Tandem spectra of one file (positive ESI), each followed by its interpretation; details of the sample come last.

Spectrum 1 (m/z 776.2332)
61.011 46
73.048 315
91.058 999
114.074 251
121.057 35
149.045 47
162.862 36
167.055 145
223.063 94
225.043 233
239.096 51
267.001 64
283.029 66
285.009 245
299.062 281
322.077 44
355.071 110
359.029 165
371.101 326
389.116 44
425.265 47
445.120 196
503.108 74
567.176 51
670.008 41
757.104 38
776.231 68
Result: Likely siloxane background ion. (p = 0.95). Elutes at 911 s.

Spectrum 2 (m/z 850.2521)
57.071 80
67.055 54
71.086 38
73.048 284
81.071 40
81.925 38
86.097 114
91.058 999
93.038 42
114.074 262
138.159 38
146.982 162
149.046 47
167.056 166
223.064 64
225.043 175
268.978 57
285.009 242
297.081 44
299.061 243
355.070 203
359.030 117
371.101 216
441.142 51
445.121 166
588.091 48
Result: Likely siloxane background ion. (p = 0.95). Elutes at 915 s.

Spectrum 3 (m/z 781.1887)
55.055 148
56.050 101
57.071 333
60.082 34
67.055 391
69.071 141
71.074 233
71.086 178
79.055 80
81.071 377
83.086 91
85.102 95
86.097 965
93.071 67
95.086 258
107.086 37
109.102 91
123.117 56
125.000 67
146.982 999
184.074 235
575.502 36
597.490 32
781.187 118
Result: Small ions: 123.117 C9H15+, 109.102 C8H13+, 95.086 C7H11+, 93.071 C7H9+, 86.097 C5H12N+, 85.102 C6H13+, 83.086 C6H11+, 81.071 C6H9+, 79.055 C6H7+, 71.086 C5H11+, 69.071 C5H9+, 67.055 C5H7+, 57.071 C4H9+, 56.050 C3H6N+, 55.055 C4H7+. Elutes at 922 s.

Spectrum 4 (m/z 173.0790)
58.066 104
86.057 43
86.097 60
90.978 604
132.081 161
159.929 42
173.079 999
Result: Not annotated. Elutes at 925 s.

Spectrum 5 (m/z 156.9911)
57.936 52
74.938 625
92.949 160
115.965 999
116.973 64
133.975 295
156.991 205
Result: Likely inorganic or metal-containing ion. (p = 0.80). Elutes at 934 s.

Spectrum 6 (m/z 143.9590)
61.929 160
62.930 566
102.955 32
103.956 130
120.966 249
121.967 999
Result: Likely inorganic or metal-containing ion. (p = 0.80). Elutes at 936 s.

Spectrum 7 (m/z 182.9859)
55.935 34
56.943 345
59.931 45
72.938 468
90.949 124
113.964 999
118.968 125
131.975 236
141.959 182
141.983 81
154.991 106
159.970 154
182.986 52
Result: Likely inorganic or metal-containing ion. (p = 0.80). Elutes at 939 s.

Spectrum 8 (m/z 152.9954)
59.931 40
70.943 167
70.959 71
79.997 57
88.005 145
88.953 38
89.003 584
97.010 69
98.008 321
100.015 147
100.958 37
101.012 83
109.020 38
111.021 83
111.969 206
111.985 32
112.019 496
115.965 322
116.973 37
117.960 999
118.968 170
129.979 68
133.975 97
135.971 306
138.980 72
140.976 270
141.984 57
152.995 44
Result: Likely inorganic or metal-containing ion. (p = 0.80). Elutes at 941 s.

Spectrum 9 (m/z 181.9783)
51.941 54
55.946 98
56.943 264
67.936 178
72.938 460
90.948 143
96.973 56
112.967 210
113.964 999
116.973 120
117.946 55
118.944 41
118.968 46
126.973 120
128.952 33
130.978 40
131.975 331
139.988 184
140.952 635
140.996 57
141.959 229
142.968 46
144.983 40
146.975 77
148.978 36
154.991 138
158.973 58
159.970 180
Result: Likely inorganic or metal-containing ion. (p = 0.80). Elutes at 941 s.

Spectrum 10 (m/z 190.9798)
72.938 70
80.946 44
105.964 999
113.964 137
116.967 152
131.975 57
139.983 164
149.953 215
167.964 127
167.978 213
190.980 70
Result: Likely inorganic or metal-containing ion. (p = 0.80). Elutes at 944 s.

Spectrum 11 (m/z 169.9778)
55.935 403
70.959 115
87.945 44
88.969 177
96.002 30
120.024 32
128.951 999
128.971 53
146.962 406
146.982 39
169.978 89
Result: Likely inorganic or metal-containing ion. (p = 0.80). Elutes at 951 s.

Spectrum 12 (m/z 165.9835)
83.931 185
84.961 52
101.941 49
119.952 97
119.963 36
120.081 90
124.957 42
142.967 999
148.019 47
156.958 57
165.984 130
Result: Likely inorganic or metal-containing ion. (p = 0.80). Elutes at 958 s.

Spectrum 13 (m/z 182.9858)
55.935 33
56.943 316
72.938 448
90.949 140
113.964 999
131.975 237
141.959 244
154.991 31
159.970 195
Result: Likely inorganic or metal-containing ion. (p = 0.80). Elutes at 962 s.

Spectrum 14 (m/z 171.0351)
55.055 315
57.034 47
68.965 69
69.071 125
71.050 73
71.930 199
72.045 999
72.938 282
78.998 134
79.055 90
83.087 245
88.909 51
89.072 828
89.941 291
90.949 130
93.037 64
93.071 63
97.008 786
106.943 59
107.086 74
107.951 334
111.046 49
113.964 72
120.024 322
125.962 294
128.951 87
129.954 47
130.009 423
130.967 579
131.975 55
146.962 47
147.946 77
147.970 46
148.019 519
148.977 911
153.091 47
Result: Small ions: 93.071 C7H9+. Elutes at 984 s.

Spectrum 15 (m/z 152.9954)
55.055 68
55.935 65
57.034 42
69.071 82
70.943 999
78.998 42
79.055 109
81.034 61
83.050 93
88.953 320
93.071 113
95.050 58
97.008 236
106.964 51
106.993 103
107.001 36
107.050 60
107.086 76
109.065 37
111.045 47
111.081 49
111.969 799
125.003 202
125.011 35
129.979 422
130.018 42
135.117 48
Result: Unassigned. Elutes at 1008 s.

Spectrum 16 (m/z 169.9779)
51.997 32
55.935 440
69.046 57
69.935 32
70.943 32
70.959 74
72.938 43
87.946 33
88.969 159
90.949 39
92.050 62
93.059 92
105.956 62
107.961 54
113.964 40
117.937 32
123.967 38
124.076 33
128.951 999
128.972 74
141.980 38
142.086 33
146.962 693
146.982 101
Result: Likely inorganic or metal-containing ion. (p = 0.80). Elutes at 1012 s.

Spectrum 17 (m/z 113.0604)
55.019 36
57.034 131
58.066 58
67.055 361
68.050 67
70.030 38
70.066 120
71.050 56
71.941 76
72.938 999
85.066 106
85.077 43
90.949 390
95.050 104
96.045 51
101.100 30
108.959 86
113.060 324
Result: Neutral losses: H2O to 95.050, CO to 85.066, CH2O2 to 67.055. Small ions: 95.050 C6H7O+, 85.066 C5H9O+, 71.050 C4H7O+, 68.050 C4H6N+, 67.055 C5H7+, 57.034 C3H5O+. Elutes at 1020 s.

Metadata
Sample origin: Mus musculus domesticus
MS platform: Q Exactive
Sample: material: serum
Project: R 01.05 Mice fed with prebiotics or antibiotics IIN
Tags: Mice serum, antibiotics, prebiotics
